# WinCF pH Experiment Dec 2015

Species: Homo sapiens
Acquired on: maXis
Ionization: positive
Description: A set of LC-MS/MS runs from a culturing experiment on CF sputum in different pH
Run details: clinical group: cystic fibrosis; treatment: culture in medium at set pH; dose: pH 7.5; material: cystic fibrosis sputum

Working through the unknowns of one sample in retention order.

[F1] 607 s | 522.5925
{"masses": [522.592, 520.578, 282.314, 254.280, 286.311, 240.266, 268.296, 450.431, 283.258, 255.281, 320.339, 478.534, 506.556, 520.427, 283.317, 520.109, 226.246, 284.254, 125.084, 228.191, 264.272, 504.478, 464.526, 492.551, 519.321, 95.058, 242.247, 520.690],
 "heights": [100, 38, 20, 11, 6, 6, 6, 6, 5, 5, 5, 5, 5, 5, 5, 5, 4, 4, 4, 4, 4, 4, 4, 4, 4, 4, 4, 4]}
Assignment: Ion formula probably C36H76N+.

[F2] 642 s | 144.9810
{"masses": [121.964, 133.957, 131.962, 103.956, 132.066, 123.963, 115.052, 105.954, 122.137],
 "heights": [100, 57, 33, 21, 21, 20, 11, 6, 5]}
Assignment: Likely inorganic or metal-containing ion. (p = 0.80)

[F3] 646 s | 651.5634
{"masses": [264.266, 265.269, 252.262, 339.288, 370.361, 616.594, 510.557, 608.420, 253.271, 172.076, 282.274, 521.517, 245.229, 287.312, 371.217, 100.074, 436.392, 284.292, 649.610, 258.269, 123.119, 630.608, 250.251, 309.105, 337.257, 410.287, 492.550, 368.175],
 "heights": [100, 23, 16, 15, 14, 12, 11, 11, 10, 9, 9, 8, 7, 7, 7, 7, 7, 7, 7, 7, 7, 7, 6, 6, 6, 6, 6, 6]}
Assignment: Ion formula C42H76NaO3+; adduct and structure open. This ion alone may not settle the call. Much of the strong signal is not assigned to this ion.

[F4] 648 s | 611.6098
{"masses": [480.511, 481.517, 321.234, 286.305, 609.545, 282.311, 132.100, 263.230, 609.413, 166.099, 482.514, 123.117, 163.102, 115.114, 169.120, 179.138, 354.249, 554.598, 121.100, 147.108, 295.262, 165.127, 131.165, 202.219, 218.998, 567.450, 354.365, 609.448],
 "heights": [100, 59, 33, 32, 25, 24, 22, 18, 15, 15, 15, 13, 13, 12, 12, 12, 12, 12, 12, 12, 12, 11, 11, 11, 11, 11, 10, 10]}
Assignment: Small ions: 123.117 C9H15+.

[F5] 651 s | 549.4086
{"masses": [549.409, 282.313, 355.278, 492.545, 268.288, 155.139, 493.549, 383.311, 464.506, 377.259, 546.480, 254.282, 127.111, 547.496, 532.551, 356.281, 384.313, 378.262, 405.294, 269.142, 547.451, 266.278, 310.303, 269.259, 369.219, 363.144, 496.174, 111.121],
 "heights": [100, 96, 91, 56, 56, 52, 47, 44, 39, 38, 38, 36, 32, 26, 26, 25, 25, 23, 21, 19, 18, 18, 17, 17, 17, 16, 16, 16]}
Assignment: Ion formula probably C31H58NaO6+. This scan alone may not settle the call. Much of the strong signal is not assigned to this ion.

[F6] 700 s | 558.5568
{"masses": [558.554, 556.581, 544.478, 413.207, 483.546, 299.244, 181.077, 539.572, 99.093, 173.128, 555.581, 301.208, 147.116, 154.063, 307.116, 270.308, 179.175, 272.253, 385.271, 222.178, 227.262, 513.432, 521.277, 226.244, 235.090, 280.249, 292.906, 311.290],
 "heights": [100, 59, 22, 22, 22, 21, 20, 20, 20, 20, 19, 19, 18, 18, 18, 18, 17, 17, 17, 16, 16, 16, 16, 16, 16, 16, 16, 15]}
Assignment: Small ions: 147.116 C11H15+.

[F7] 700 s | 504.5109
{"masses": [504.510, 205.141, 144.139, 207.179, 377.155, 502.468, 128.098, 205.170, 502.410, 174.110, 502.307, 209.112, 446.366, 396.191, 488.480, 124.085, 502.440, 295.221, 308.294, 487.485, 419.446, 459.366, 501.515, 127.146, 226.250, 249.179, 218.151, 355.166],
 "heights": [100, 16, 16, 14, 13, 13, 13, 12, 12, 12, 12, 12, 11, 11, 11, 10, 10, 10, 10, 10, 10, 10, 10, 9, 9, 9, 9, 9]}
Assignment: Ion formula probably C32H67NNaO+. This ion alone may not settle the call.

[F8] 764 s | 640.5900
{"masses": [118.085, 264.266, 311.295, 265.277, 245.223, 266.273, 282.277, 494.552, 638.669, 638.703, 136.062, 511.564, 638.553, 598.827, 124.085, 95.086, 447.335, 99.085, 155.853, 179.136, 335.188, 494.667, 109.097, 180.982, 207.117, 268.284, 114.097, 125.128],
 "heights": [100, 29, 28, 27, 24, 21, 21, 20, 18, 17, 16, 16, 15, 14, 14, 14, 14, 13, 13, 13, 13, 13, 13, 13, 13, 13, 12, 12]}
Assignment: Small ions: 118.085 C5H12NO2+, 95.086 C7H11+.

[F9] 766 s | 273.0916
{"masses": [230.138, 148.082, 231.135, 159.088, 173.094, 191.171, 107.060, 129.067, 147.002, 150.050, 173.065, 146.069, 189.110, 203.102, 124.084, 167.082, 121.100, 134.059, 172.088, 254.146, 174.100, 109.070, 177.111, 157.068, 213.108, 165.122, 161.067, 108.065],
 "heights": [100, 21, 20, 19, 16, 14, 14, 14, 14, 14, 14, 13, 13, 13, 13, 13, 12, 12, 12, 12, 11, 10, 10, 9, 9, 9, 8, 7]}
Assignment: Small ions: 108.065 C3H10NO3+.

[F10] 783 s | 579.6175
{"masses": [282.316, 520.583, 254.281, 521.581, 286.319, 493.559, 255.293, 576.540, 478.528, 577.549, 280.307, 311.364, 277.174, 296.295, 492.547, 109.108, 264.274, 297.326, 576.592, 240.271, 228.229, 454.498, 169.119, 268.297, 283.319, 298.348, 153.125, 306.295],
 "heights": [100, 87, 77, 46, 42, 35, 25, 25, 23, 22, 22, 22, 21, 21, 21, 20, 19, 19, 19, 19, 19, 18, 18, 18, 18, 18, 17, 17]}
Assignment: Candidate ion formulas, none certain: C38H79N2O+ 0.24.
